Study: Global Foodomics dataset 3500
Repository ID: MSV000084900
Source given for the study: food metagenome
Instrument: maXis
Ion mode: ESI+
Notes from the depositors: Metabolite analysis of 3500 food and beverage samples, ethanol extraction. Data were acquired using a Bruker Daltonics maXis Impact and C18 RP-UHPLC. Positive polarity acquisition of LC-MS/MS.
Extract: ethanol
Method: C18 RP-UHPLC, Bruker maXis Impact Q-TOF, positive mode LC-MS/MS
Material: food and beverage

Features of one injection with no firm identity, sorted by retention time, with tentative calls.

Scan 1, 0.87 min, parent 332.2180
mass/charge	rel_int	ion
84.044	13	C4H6NO+
86.096	100	C5H12N+
129.100	18
149.062	32
156.073	12
171.070	11
186.124	11	C8H16N3O2+
197.129	15	C10H17N2O2+
203.138	12	C9H19N2O3+
243.137	10
Tentative composition C15H30N3O5+. Estimated probability 0.71.
Structure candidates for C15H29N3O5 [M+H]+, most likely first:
- Marimastat, CNC(=O)C(NC(=O)C(CC(C)C)C(O)C(=O)NO)C(C)(C)C, p=0.23
- Ile-Ile-Ser, CCC(C)C(N)C(=O)NC(C(=O)NC(CO)C(=O)O)C(C)CC, p=0.11
- Ile-Ser-Ile, CCC(C)C(N)C(=O)NC(CO)C(=O)NC(C(=O)O)C(C)CC, p=0.08
- Ile-Leu-Ser, CCC(C)C(N)C(=O)NC(CC(C)C)C(=O)NC(CO)C(=O)O, p=0.05
- Ile-Ser-Leu, CCC(C)C(N)C(=O)NC(CO)C(=O)NC(CC(C)C)C(=O)O, p=0.04
- something else, p=0.49

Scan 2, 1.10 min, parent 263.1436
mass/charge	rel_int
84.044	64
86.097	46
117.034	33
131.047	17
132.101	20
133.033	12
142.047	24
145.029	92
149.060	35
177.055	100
Tentative composition C11H23N2O3S+. This scan alone may not settle the call. Some main peaks are unassigned, so the spectrum may be mixed.

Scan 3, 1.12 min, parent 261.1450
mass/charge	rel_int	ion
84.045	100	C4H6NO+
86.097	67	C5H12N+
130.050	21	C5H8NO3+
132.101	28	C6H14NO2+
142.050	45	C6H8NO3+
145.029	14
152.109	13
177.055	12
198.112	29
244.120	16
Likely gamma-Glutamylleucine, CC(C)CC(NC(=O)CCC(N)C(=O)O)C(=O)O or a close isomer (C11H20N2O5, [M+H]+). Class: Carboxylic acids and derivatives. Estimated probability 0.89.
Structure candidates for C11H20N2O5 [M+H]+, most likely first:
- gamma-Glutamylleucine, CC(C)CC(NC(=O)CCC(N)C(=O)O)C(=O)O, p=0.47
- gamma-Glu-Ile, CCC(C)C(NC(=O)CCC(N)C(=O)O)C(=O)O, p=0.05
- CC(C)CC(NC(CCC(N)=O)C(=O)O)C(=O)O, p=0.04
- Glu-Leu, CC(C)CC(NC(=O)C(N)CCC(=O)O)C(=O)O, p=0.03
- something else, p=0.41

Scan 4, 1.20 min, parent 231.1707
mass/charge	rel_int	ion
70.066	6	C4H8N+
72.082	100	C4H10N+
86.097	18	C5H12N+
116.069	19
132.102	9	C6H14NO2+ (loss of C5H9NO)
139.086	16
147.042	10
165.067	5
Likely formula C11H22N2O3 ([M+H]+, ion C11H23N2O3+). Class: Carboxylic acids and derivatives. This scan alone may not settle the call. Estimated probability 0.93.
Structure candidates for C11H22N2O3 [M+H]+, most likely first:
- Valylleucine, CC(C)CC(NC(=O)C(N)C(C)C)C(=O)O, p=0.07
- ValylIsoleucine, CCC(C)C(NC(=O)C(N)C(C)C)C(=O)O, p=0.04
- something else, p=0.89

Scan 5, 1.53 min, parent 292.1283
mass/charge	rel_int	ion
84.044	13	C4H6NO+
103.055	9	C8H7+
107.047	9
120.081	100	C8H10N+
136.075	21	C8H10NO+
146.059	8
166.088	8
186.089	13
188.072	8
232.097	9	C13H14NO3+ (loss of CH4N2O)
Tentative composition C14H18N3O4+. This scan alone may not settle the call. Estimated probability 0.83.
Structure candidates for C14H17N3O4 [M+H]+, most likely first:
- NC(CO)C(=O)NC(Cc1c[nH]c2ccccc12)C(=O)O, p=0.27
- something else, p=0.73

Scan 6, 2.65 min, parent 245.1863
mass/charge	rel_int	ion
69.069	5	C5H9+
86.097	100	C5H12N+
114.054	5
132.101	6
140.052	14
140.070	20
243.081	11
Tentatively Leucylleucine, CC(C)CC(N)C(=O)NC(CC(C)C)C(=O)O or a related isomer (C12H24N2O3, [M+H]+). Class: Carboxylic acids and derivatives. This scan alone may not settle the call. Estimated probability 0.64.
Structure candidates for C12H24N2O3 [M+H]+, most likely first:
- Leucylleucine, CC(C)CC(N)C(=O)NC(CC(C)C)C(=O)O, p=0.11
- Isoleucylisoleucine, CCC(C)C(N)C(=O)NC(C(=O)O)C(C)CC, p=0.05
- H-Leu-Ile-OH, CCC(C)C(NC(=O)C(N)CC(C)C)C(=O)O, p=0.05
- H-Ile-Leu-OH, CCC(C)C(N)C(=O)NC(CC(C)C)C(=O)O, p=0.03
- something else, p=0.76

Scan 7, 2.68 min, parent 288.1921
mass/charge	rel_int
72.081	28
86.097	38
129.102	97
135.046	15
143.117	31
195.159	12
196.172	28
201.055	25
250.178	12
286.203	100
The ion is C13H26N3O4+. This scan alone may not settle the call.

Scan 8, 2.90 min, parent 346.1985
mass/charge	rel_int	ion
86.096	4	C5H12N+
127.087	18	C6H11N2O+
128.071	4	C6H10NO2+
142.086	32	C7H12NO2+
152.071	4	C8H10NO2+
169.098	11	C8H13N2O2+
170.082	10
187.108	100	C8H15N2O3+
188.070	5	C11H10NO2+
188.109	10
Tentatively Asp-Val-Leu, CC(C)CC(NC(=O)C(NC(=O)C(N)CC(=O)O)C(C)C)C(=O)O or a related isomer (C15H27N3O6, [M+H]+). Class: Polypeptides. Estimated probability 0.51.
Structure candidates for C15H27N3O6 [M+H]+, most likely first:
- Asp-Val-Leu, CC(C)CC(NC(=O)C(NC(=O)C(N)CC(=O)O)C(C)C)C(=O)O, p=0.18
- Asp-Val-Ile, CCC(C)C(NC(=O)C(NC(=O)C(N)CC(=O)O)C(C)C)C(=O)O, p=0.08
- something else, p=0.74

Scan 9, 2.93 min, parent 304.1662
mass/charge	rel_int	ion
72.080	9	C4H10N+
84.082	7	C5H10N+
129.101	10
132.081	5	C9H10N+
144.081	10	C10H10N+
146.060	36	C9H8NO+
159.091	23	C10H11N2+
188.071	100	C11H10NO2+
189.073	10
205.098	11	C11H13N2O2+ (loss of C5H9NO)
Tentatively Val-trp, CC(C)C(N)C(=O)NC(Cc1c[nH]c2ccccc12)C(=O)O or a related isomer (C16H21N3O3, [M+H]+). Class: Carboxylic acids and derivatives. Estimated probability 0.62.
Structure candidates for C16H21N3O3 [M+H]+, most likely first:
- Val-trp, CC(C)C(N)C(=O)NC(Cc1c[nH]c2ccccc12)C(=O)O, p=0.62
- 2-(2-aminopentanoylamino)-3-(1H-indol-3-yl)propanoic acid, CCCC(N)C(=O)NC(Cc1c[nH]c2ccccc12)C(=O)O, p=0.07
- tryptophylvaline, CC(C)C(NC(=O)C(N)Cc1c[nH]c2ccccc12)C(=O)O, p=0.04
- something else, p=0.27

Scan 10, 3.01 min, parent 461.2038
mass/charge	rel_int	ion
86.096	6	C5H12N+
120.081	8	C8H10N+
129.103	9	C6H13N2O+
136.076	28	C8H10NO+
141.101	7
159.094	7
173.130	7
187.108	100	C8H15N2O3+
188.115	15
247.106	22
Likely formula C22H28N4O7 ([M+H]+, ion C22H29N4O7+). Estimated probability 0.78.
Structure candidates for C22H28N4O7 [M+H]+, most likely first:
- CC(NC(=O)C1CCCN1C(=O)C(Cc1ccc(O)cc1)NC(=O)C1CCC(=O)N1)C(=O)O (in silico), p=0.12
- something else, p=0.88

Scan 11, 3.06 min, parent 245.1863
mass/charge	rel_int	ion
86.097	100	C5H12N+
87.100	10
91.051	4	C2H7N2O2+
120.080	6	C8H10N+
132.101	11	C6H14NO2+
136.075	5
Likely H-Ile-Leu-OH, CCC(C)C(N)C(=O)NC(CC(C)C)C(=O)O or a close isomer (C12H24N2O3, [M+H]+). Class: Carboxylic acids and derivatives. Estimated probability 0.79.
Structure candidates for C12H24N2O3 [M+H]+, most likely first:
- Leucylleucine, CC(C)CC(N)C(=O)NC(CC(C)C)C(=O)O, p=0.30
- H-Leu-Ile-OH, CCC(C)C(NC(=O)C(N)CC(C)C)C(=O)O, p=0.08
- H-Ile-Leu-OH, CCC(C)C(N)C(=O)NC(CC(C)C)C(=O)O, p=0.06
- Isoleucylisoleucine, CCC(C)C(N)C(=O)NC(C(=O)O)C(C)CC, p=0.04
- something else, p=0.52

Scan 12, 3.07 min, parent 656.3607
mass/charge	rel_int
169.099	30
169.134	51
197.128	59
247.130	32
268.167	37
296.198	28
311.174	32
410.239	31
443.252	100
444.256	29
Low-mass fragments fit 169.134 C9H17N2O+.

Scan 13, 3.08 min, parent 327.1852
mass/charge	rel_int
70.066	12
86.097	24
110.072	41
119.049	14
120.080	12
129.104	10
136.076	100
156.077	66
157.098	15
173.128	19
Low-mass fragments fit 136.076 C8H10NO+, 86.097 C5H12N+, 70.066 C4H8N+. Commonly read as 136.076 (tyrosine immonium), 86.097 (leucine or isoleucine immonium), though other structures fit. Ranked ion formulas (unconfirmed): C15H27N4O2S+ (59% of fragment height).

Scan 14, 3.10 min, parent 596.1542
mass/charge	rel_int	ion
162.022	41	C5H8NO3S+
169.097	31	C8H13N2O2+
179.048	100
215.140	45	C10H19N2O3+
233.058	33
240.136	61	C13H20O4+•
308.091	80
311.173	29	C16H25NO5+•
382.211	17
454.265	16
Likely formula C25H29N3O12S ([M+H]+, ion C25H30N3O12S+). Class: Carboxylic acids and derivatives. This scan alone may not settle the call. Estimated probability 0.88.
Structure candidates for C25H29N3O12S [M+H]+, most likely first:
- NC(CCC(=O)NC(CSc1cc(C2Oc3cc(O)cc(O)c3CC2O)cc(O)c1O)C(=O)NCC(=O)O)C(=O)O (in silico), p=0.07
- NC(CCC(=O)NC(CSc1c(C2Oc3cc(O)cc(O)c3CC2O)ccc(O)c1O)C(=O)NCC(=O)O)C(=O)O (in silico), p=0.06
- something else, p=0.87

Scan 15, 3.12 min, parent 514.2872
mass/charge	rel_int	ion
70.066	10	C4H8N+
129.102	9	C6H13N2O+
187.108	100	C8H15N2O3+
188.113	8
201.124	46	C9H17N2O3+
202.126	7
229.119	73	C10H17N2O4+
230.119	10	C14H16NO2+
245.115	14
286.179	10
Tentative composition C23H40N5O8+. Estimated probability 0.63.

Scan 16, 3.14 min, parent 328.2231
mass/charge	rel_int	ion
70.066	22	C4H8N+
107.087	12	C8H11+
129.101	7	C6H13N2O+
135.116	100	C10H15+
136.121	12
164.092	6	C6H14NO4+
169.133	32	C9H17N2O+
183.150	9	C10H19N2O+
254.104	20
310.165	43
Tentatively Ile-Pro-Val, CCC(C)C(N)C(=O)N1CCCC1C(=O)NC(C(=O)O)C(C)C or a related isomer (C16H29N3O4, [M+H]+). This scan alone may not settle the call. Estimated probability 0.52.
Structure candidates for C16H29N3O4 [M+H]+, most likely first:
- Leu-Pro-Val, CC(C)CC(N)C(=O)N1CCCC1C(=O)NC(C(=O)O)C(C)C, p=0.25
- Ile-Pro-Val, CCC(C)C(N)C(=O)N1CCCC1C(=O)NC(C(=O)O)C(C)C, p=0.20
- something else, p=0.55

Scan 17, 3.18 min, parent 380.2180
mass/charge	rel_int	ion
86.096	10	C5H12N+
110.070	8
120.081	22	C8H10N+
127.087	7	C6H11N2O+
129.102	20	C6H13N2O+
136.076	100	C8H10NO+
160.077	13	C10H10NO+
178.086	20	C10H12NO2+
223.109	74	C11H15N2O3+
224.115	8
Tentative composition C19H30N3O5+. Estimated probability 0.70.

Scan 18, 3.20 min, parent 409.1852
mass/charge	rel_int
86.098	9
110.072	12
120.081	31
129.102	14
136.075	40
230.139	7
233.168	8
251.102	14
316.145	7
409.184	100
Low-mass fragments fit 120.081 C8H10N+, 110.072 C5H8N3+. Commonly read as 120.081 (phenylalanine immonium), 110.072 (histidine immonium), though other structures fit.

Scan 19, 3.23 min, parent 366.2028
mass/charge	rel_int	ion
119.046	4
120.082	9
128.106	6
129.101	8
136.075	100	C8H10NO+
137.078	7
166.088	3
173.128	25	C8H17N2O2+
174.132	3
207.112	12	C11H15N2O2+
Likely formula C18H27N3O5 ([M+H]+, ion C18H28N3O5+). Estimated probability 1.00.
Structure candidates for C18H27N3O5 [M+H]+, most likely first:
- Ala-Tyr-Leu, CC(C)CC(NC(=O)C(Cc1ccc(O)cc1)NC(=O)C(C)N)C(=O)O, p=0.05
- Ala-Tyr-Ile, CCC(C)C(NC(=O)C(Cc1ccc(O)cc1)NC(=O)C(C)N)C(=O)O, p=0.04
- Tyr-Ala-Leu, CC(C)CC(NC(=O)C(C)NC(=O)C(N)Cc1ccc(O)cc1)C(=O)O, p=0.04
- something else, p=0.87

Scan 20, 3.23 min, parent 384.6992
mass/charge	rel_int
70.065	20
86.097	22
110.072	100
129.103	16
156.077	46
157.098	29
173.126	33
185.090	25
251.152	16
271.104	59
Low-mass fragments fit 157.098 C7H13N2O2+, 156.077 C6H10N3O2+, 129.103 C6H13N2O+, 110.072 C5H8N3+, 86.097 C5H12N+, 70.065 C4H8N+. Commonly read as 110.072 (histidine immonium), 86.097 (leucine or isoleucine immonium), 70.065 (proline immonium), though other structures fit.

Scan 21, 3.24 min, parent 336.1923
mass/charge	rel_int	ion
84.080	11	C5H10N+
86.096	9	C5H12N+
110.072	13	C5H8N3+
112.087	7	C5H10N3+
120.081	100	C8H10N+
121.081	10
129.102	17	C6H13N2O+
136.075	9	C8H10NO+
191.119	9	C11H15N2O+
227.116	8
Tentatively Phe-Ile-Gly, CCC(C)C(NC(=O)C(N)Cc1ccccc1)C(=O)NCC(=O)O or a related isomer (C17H25N3O4, [M+H]+). Estimated probability 0.52.
Structure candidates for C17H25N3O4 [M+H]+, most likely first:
- Phe-Leu-Gly, CC(C)CC(NC(=O)C(N)Cc1ccccc1)C(=O)NCC(=O)O, p=0.11
- Phe-Ile-Gly, CCC(C)C(NC(=O)C(N)Cc1ccccc1)C(=O)NCC(=O)O, p=0.10
- something else, p=0.79

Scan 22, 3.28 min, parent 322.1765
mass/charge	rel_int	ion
72.081	11	C4H10N+
86.097	4	C5H12N+
110.071	12	C5H8N3+
120.081	85	C8H10N+
121.083	8
129.102	100	C6H13N2O+
130.105	6
136.073	6
159.088	6
166.084	21
Tentatively Val-Gly-Phe, CC(C)C(N)C(=O)NCC(=O)NC(Cc1ccccc1)C(=O)O or a related isomer (C16H23N3O4, [M+H]+). Class: Polypeptides. This scan alone may not settle the call. Estimated probability 0.62.
Structure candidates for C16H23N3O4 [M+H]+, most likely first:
- Val-Gly-Phe, CC(C)C(N)C(=O)NCC(=O)NC(Cc1ccccc1)C(=O)O, p=0.62
- something else, p=0.38

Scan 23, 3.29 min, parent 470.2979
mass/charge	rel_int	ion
147.074	16
185.045	24	C8H9O5+
202.044	12
203.053	14
232.070	100	C8H12N2O6+•
233.074	15
245.115	20	C13H15N3O2+•
259.080	20	C9H13N3O6+•
438.149	20
439.157	17
Likely formula C22H39N5O6 ([M+H]+, ion C22H40N5O6+). Class: Polypeptides. This scan alone may not settle the call. Estimated probability 0.89.

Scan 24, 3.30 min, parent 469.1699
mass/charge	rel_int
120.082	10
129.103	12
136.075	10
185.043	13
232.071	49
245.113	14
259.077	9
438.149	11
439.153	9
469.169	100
Low-mass fragments fit 129.103 C6H13N2O+.

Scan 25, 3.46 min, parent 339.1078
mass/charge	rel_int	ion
84.081	4
86.097	8
117.033	4
120.080	5
129.102	7
145.028	59	C9H5O2+
146.033	6
149.060	8	C9H9O2+
177.055	100	C10H9O3+
178.057	13
Likely formula C16H20O9 ([M+H-H2O]+, ion C16H19O8+). Class: Cinnamic acids and derivatives. This scan alone may not settle the call. Estimated probability 0.74.
Structure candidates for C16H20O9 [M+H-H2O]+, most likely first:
- HY-N2723, COc1cc(C=CC(=O)OCC2OC(O)C(O)C(O)C2O)ccc1O, p=0.17
- Feruloyl Hexoside, COc1cc(C=CC(=O)OC2OC(CO)C(O)C(O)C2O)ccc1O, p=0.13
- something else, p=0.70

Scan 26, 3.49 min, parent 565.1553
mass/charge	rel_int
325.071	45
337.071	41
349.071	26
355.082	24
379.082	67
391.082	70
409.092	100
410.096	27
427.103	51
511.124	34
The ion is C26H29O14+.

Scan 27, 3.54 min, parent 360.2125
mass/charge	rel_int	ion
86.097	47	C5H12N+
120.079	21
141.102	49	C7H13N2O+
155.117	38	C8H15N2O+
156.101	35	C8H14NO2+
166.087	26
183.113	39	C9H15N2O2+
200.140	35	C9H18N3O2+
201.124	100	C9H17N2O3+
212.089	17
Likely formula C16H29N3O6 ([M+H]+, ion C16H30N3O6+). This scan alone may not settle the call. Estimated probability 0.89.

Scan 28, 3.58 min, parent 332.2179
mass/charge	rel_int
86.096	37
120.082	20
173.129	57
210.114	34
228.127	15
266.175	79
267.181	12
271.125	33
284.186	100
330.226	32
The ion is C15H30N3O5+. This scan alone may not settle the call.

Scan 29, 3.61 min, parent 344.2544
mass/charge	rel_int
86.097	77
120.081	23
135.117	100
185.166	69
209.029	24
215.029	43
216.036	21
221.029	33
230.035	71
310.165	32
The ion is C17H34N3O4+. This scan alone may not settle the call. Some main peaks are unassigned, so the spectrum may be mixed.

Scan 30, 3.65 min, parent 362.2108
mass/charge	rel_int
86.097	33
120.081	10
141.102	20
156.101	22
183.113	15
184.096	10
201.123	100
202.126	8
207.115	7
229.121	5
Tentative composition C16H30N3O6+. What was isolated is the M+2 isotope of that ion. Estimated probability 0.53.

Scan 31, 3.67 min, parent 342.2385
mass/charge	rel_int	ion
70.066	17	C4H8N+
86.096	45	C5H12N+
137.059	26	C8H9O2+
183.112	36	C9H15N2O2+
209.030	26
215.031	19
216.037	23
221.029	22
229.155	100	C11H21N2O3+
230.034	38
Tentatively Leu-Pro-Ile, CCC(C)C(NC(=O)C1CCCN1C(=O)C(N)CC(C)C)C(=O)O or a related isomer (C17H31N3O4, [M+H]+). Class: Carboxylic acids and derivatives. Estimated probability 0.50.
Structure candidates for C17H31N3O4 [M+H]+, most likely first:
- diprotin A, CCC(C)C(N)C(=O)N1CCCC1C(=O)NC(C(=O)O)C(C)CC, p=0.24
- Leu-Pro-Ile, CCC(C)C(NC(=O)C1CCCN1C(=O)C(N)CC(C)C)C(=O)O, p=0.06
- Ile-Pro-Leu, CCC(C)C(N)C(=O)N1CCCC1C(=O)NC(CC(C)C)C(=O)O, p=0.06
- CCC(C)C(N)C(=O)N1CCCC1C(=O)NC(C(=O)OC)C(C)C (in silico), p=0.03
- something else, p=0.61

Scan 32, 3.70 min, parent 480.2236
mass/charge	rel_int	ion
120.081	15
121.065	13	C8H9O+
129.102	15
136.075	13
149.060	65	C9H9O2+
153.092	20	C9H13O2+
177.055	45	C10H9O3+
181.086	37	C10H13O3+
209.082	100	C11H13O4+
210.086	12
Likely formula C24H30O9 ([M+NH4]+, ion C24H34NO9+). Estimated probability 0.80.

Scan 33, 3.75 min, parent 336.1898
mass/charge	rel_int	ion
86.097	20	C5H12N+
120.081	21	C8H10N+
136.062	100
137.064	7
143.118	46	C7H15N2O+
148.063	31	C8H8N2O+•
149.060	5	C9H9O2+
166.084	6	C7H13NNaO2+
177.053	5	C8H10NaO3+
204.122	45	C9H18NO4+
The ion is C15H27N3NaO4+. Another ion of the same compound would help confirm this. Estimated probability 0.94.

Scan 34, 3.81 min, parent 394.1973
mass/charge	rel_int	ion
86.097	17	C5H12N+
120.080	100	C8H10N+
121.084	15
141.102	19	C7H13N2O+
155.116	11
158.099	20
166.087	28
200.138	11
201.125	33
203.119	34	C12H15N2O+
Likely formula C19H27N3O6 ([M+H]+, ion C19H28N3O6+). Class: Polypeptides. This scan alone may not settle the call. Estimated probability 0.92.
Structure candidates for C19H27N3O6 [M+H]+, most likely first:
- Asp-Phe-Ile, CCC(C)C(NC(=O)C(Cc1ccccc1)NC(=O)C(N)CC(=O)O)C(=O)O, p=0.07
- Asp-Phe-Leu, CC(C)CC(NC(=O)C(Cc1ccccc1)NC(=O)C(N)CC(=O)O)C(=O)O, p=0.05
- something else, p=0.88
